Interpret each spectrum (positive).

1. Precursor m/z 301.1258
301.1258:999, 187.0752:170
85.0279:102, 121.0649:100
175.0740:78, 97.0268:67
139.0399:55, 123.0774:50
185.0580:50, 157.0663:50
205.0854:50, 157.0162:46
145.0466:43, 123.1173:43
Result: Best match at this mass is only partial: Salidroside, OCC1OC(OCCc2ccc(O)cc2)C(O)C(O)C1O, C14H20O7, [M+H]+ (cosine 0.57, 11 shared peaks). By mass alone: 121.0649 C8H9O+, 85.0279 C4H5O2+. RT 40 s.

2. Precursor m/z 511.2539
313.1793:999 = C20H25O3+, 267.1735:814 = C19H23O+
295.1688:762, 249.1633:430 = C19H21+
269.1893:280 = C19H25O+, 314.1826:263
285.1841:252 = C19H25O2+, 251.1796:195 = C19H23+
268.1770:182, 331.1906:172 = C20H27O4+
296.1733:158, 250.1669:109
185.1307:100 = C14H17+, 215.1428:92 = C15H19O+
Result: Ion C26H39O10+, likely [M+H]+ of C26H38O10; structure open. RT 236 s.

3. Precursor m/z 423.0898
379.1016:999, 137.1323:913 = C10H17+
423.0908:569 = C17H20NaO11+ (precursor), 337.0877:393 = C14H18NaO8+
271.0406:234 = C9H12NaO8+, 95.0843:224 = C7H11+
175.0352:207 = C8H8NaO3+, 227.0516:194 = C8H12NaO6+
81.0683:190, 380.0989:159
138.1355:151, 163.0382:104 = C9H7O3+
249.1124:85 = C14H17O4+, 139.0372:79
Result: Best ion formula, uncertain: C17H20NaO11+. RT 232 s.

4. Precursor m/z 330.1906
149.0586:999 = C9H9O2+, 177.0903:443 = C11H13O2+
121.0647:388 = C8H9O+, 161.0952:305 = C11H13O+
109.0280:301 = C6H5O2+, 123.0436:225
205.0848:218, 223.0984:197
163.0380:197 = C9H7O3+, 187.0737:197
137.0582:190, 170.1166:168 = C9H16NO2+
163.0741:164 = C10H11O2+, 147.0443:154 = C9H7O2+
Result: Ion C16H28NO6+, likely [M+H]+ of C16H27NO6; structure open. RT 208 s.

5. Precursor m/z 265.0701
121.0282:999 = C7H5O2+, 139.0389:164 = C7H7O3+
122.0323:120, 95.0486:67 = C6H7O+
97.0272:56 = C5H5O2+, 109.0277:55 = C6H5O2+
145.0621:38, 159.0794:35
129.0686:34, 156.0539:33
93.0693:32, 81.0328:32
131.0864:32, 142.0753:30
Result: Best ion formula, uncertain: C13H13O6+. RT 220 s.

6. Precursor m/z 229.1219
157.0641:999 = C11H9O+, 129.0694:206 = C10H9+
128.0611:122 = C10H8+•, 158.0672:92
155.0581:44, 196.0901:38
141.0679:37, 193.0976:37
123.0815:27, 127.0514:25
107.0850:20, 169.0677:19
130.0702:16, 159.0769:16
Result: Best ion formula, uncertain: C15H17O2+. RT 211 s.

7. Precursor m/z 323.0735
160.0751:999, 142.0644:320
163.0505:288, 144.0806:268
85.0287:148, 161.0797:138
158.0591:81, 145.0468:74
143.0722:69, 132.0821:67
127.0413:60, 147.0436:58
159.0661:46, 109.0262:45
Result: The ion is C13H16NaO8+. Another ion of the same compound would help confirm this. Some main peaks are unassigned, so the spectrum may be mixed. RT 29 s.

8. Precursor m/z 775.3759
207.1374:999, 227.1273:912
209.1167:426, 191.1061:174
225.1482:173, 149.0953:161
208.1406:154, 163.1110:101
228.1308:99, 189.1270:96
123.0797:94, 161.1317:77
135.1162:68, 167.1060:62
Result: By mass alone: 161.1317 C12H17+, 135.1162 C10H15+. RT 193 s.

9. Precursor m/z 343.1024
181.0485:999 = C9H9O4+, 142.0318:284
137.0577:242, 119.0844:210 = C9H11+
137.0949:131 = C9H13O+, 153.0543:126 = C8H9O3+
163.0375:124 = C9H7O3+, 191.0822:112
155.0675:106, 144.0121:103
135.0419:102, 297.1102:91
311.1250:80, 140.0472:78
Result: Ion C15H19O9+, likely [M+H]+ of C15H18O9; structure open. RT 227 s.

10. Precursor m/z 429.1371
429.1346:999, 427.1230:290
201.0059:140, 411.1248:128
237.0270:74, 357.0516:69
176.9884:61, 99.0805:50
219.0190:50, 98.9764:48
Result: Ranked ion formulas (unconfirmed): C18H22N4NaO7+ (82% of fragment height). Losses from the precursor: H2O to 411.1248. By mass alone: 99.0805 C6H11O+. RT 28 s.

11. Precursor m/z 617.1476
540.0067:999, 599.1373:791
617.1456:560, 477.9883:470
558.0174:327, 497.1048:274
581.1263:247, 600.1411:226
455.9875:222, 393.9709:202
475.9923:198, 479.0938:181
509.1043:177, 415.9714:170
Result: The ion is C27H30NaO15+. Some main peaks are unassigned, so the spectrum may be mixed. RT 202 s.

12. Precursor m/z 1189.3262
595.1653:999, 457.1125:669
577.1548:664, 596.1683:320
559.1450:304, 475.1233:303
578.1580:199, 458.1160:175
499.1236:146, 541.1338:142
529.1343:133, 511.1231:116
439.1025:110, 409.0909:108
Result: The ion is C54H61O30+. Some main peaks are unassigned, so the spectrum may be mixed. RT 202 s.

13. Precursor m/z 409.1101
409.1117:999 = C17H22NaO10+ (precursor), 365.1197:581 = C16H22NaO8+
209.1167:109 = C12H17O3+, 203.0534:98 = C8H11O6+
149.0936:97 = C8H14NaO+, 323.1125:87 = C16H19O7+
162.0521:79, 366.1260:75
271.0424:75, 192.0762:65 = C11H12O3+•
407.1240:65, 191.1043:59 = C10H16NaO2+
131.0831:56, 167.0706:56 = C9H11O3+
Result: Ion C17H22NaO10+, likely [M+Na]+ of C17H22O10; structure open. RT 189 s.

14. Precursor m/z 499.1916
319.1283:999 = C16H19N2O5+, 283.1082:849
301.1166:813 = C16H17N2O4+, 152.0703:374 = C8H10NO2+
166.0492:313 = C8H8NO3+, 320.1312:226
302.1209:200, 271.1101:144 = C20H15O+
289.1197:134 = C20H17O2+, 176.0330:127 = C9H6NO3+
194.0432:124 = C9H8NO4+, 284.1085:124
182.0452:118, 148.0381:101 = C8H6NO2+
Result: Ion C22H31N2O11+, likely [M+H]+ of C22H30N2O11; structure open. RT 201 s.

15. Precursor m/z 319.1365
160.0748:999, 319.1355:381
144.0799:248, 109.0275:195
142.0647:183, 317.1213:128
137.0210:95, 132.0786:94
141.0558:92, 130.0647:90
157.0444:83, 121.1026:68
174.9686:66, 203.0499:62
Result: The ion at 160.0748 would be the monomer if this is a proton-bound dimer. By mass alone: 130.0647 C9H8N+. RT 26 s.

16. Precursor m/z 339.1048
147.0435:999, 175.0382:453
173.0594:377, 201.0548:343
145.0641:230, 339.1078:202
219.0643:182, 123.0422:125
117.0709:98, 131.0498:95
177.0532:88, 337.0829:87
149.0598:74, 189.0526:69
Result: Unknown. RT 49 s.

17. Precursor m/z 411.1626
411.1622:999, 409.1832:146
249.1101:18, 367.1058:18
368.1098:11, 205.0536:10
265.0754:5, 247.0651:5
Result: Best ion formula, uncertain: C18H28NaO9+. A better scan would help confirm this. RT 192 s.

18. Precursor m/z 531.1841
531.1829:999 = C25H32NaO11+ (precursor), 513.1729:170 = C25H30NaO10+
501.1737:142 = C24H30NaO10+, 369.1304:83 = C19H22NaO6+
514.1759:60, 502.1760:42
185.0423:29 = C6H10NaO5+, 351.1191:26 = C19H20NaO5+
529.1656:24, 370.1324:20
339.1214:20 = C20H19O5+, 137.0589:14
151.0742:11 = C9H11O2+, 367.0928:11
Result: Tentatively Clemastanin A, COc1cc(C2Oc3c(OC4OC(CO)C(O)C(O)C4O)cc(CCCO)cc3C2CO)ccc1O or a related isomer (C25H32O11, [M+Na]+). RT 210 s.
Structure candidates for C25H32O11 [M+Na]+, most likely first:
  Clemastanin A, COc1cc(C2Oc3c(OC4OC(CO)C(O)C(O)C4O)cc(CCCO)cc3C2CO)ccc1O: 0.06
  Massonianoside D, COc1cc(C2Oc3c(O)cc(CCCO)cc3C2CO)ccc1OC1OC(CO)C(O)C(O)C1O: 0.05
  none of these: 0.89

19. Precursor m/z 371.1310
371.1302:999 = C15H24NaO9+ (precursor), 137.0950:652 = C9H13O+
133.0992:606, 327.1411:520 = C14H24NaO7+
191.1438:313, 135.0800:235 = C9H11O+
285.1317:177 = C14H21O6+, 134.1028:138
149.1311:138 = C11H17+, 151.1103:137 = C10H15O+
173.1306:95, 201.0544:91 = C12H9O3+
121.1007:90 = C9H13+, 271.0412:82 = C9H12NaO8+
Result: Best ion formula, uncertain: C15H24NaO9+. This spectrum alone may not be enough to confirm it. RT 241 s.

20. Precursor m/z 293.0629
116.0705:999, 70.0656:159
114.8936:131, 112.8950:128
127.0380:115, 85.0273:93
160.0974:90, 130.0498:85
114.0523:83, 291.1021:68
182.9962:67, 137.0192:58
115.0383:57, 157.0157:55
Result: By mass alone: 130.0498 C5H8NO3+, 116.0705 C5H10NO2+, 115.0383 C5H7O3+, 85.0273 C4H5O2+, 70.0656 C4H8N+. Possible markers: 70.0656 (proline immonium). RT 15 s.

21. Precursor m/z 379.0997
379.0985:999 = C16H20NaO9+ (precursor), 335.1093:526 = C15H20NaO7+
293.0973:197 = C13H18NaO6+, 336.1093:97
121.0995:92, 178.1658:73
137.0587:73, 147.0483:69
167.0676:67 = C7H12NaO3+, 327.0748:66
122.1039:61, 309.0528:58
271.0374:57, 301.1096:52
Result: Best ion formula, uncertain: C16H20NaO9+. RT 215 s.

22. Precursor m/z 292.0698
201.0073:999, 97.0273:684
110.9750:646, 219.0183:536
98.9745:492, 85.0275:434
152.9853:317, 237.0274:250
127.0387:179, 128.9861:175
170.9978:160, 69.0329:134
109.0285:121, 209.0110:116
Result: Losses from the precursor: C3H9NO2 to 201.0073. By mass alone: 127.0387 C6H7O3+, 109.0285 C6H5O2+, 85.0275 C4H5O2+. RT 23 s.

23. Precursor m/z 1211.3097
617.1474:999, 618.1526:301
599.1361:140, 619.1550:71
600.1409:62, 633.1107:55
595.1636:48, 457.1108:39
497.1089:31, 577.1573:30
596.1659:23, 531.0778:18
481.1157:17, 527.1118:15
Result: The ion is C54H60NaO30+. Some main peaks are unassigned, so the spectrum may be mixed. RT 204 s.

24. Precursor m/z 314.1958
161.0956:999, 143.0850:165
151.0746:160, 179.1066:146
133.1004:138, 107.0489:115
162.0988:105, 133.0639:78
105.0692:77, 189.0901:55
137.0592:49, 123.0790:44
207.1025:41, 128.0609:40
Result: Ranked ion formulas (unconfirmed): C16H28NO5+ (79% of fragment height). Assuming C16H28NO5+: main product ions: 179.1066 C11H15O2+, 161.0956 C11H13O+, 151.0746 C9H11O2+, 143.0850 C11H11+, 133.1004 C10H13+, 133.0639 C9H9O+, 123.0790 C8H11O+, 107.0489 C7H7O+, 105.0692 C8H9+. RT 228 s.

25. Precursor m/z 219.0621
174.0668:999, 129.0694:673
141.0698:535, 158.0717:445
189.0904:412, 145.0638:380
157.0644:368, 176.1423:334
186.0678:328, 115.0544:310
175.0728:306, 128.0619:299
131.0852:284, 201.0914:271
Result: Not annotated. RT 235 s.

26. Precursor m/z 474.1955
202.1060:999 = C9H16NO4+, 184.0956:536 = C9H14NO3+
203.1101:265, 220.1143:165
109.0295:138, 234.0951:136 = C9H16NO6+
160.0960:128 = C7H14NO3+, 116.0343:119 = C4H6NO3+
90.0547:119 = C3H8NO2+, 174.1121:112 = C8H16NO3+
181.0497:112 = C9H9O4+, 127.0364:106
98.0220:95, 329.1451:91
Result: Best ion formula, uncertain: C21H32NO11+. RT 184 s.

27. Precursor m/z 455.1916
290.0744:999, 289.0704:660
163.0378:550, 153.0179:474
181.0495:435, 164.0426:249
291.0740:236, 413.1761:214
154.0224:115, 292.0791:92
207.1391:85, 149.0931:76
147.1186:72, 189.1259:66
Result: Best ion formula, uncertain: C22H31O10+. Another ion of the same compound would help confirm this. Some main peaks are unassigned, so the spectrum may be mixed. RT 224 s.

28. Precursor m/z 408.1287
124.0382:999 = C6H6NO2+, 268.0813:909 = C12H14NO6+
209.1163:632 = C12H17O3+, 149.0952:548 = C10H13O+
109.0275:470 = C6H5O2+, 191.1055:375 = C12H15O2+
405.1733:312, 167.1064:309 = C10H15O2+
131.0845:307 = C10H11+, 106.0278:274 = C6H4NO+
141.0538:273 = C7H9O3+, 269.0815:231
145.1005:175 = C11H13+, 367.1005:175 = C17H19O9+
Result: Ion C19H22NO9+, likely [M+H]+ of C19H21NO9; structure open. Class: Organooxygen compounds. A better scan would help confirm this. RT 197 s.

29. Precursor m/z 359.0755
295.0594:999 = C17H11O5+, 249.0531:873 = C16H9O3+
221.0593:683 = C15H9O2+, 277.0491:474 = C17H9O4+
215.0270:424, 223.0760:409
230.0341:383, 251.0696:367 = C16H11O3+
267.0622:292, 161.0587:287 = C10H9O2+
216.0360:251, 296.0630:222
205.0639:221 = C15H9O+, 175.0385:210 = C10H7O3+
Result: Ion C18H15O8+, likely [M+H]+ of C18H14O8; structure open. RT 203 s.
Structure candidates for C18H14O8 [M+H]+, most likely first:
  O=C(O)C1=Cc2cc(O)c(O)cc2C(c2ccc(O)c(O)c2)C1C(=O)O: 0.44
  Przewalskinic acid A, O=C(O)C=Cc1ccc(O)c2c1C(C(=O)O)C(c1ccc(O)c(O)c1)O2: 0.16
  O=C(O)C=Cc1ccc(O)c(O)c1C(=Cc1ccc(O)c(O)c1)C(=O)O: 0.10
  none of these: 0.30

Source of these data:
Species named by the depositors: Homo sapiens
Acquired on: maXis
Study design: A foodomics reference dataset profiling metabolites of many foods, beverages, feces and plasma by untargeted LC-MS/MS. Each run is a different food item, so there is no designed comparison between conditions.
Preparation in this study: Ethanol extraction of food, fecal and plasma samples; C18 reversed-phase UHPLC, positive polarity, Bruker maXis Impact qTOF LC-MS/MS.
Run details: material: oregano; extract: ethanol; method: C18 RP-UHPLC, positive polarity, Bruker maXis Impact
Title: CIAO C18-LC-MS/MS Positive Polarity
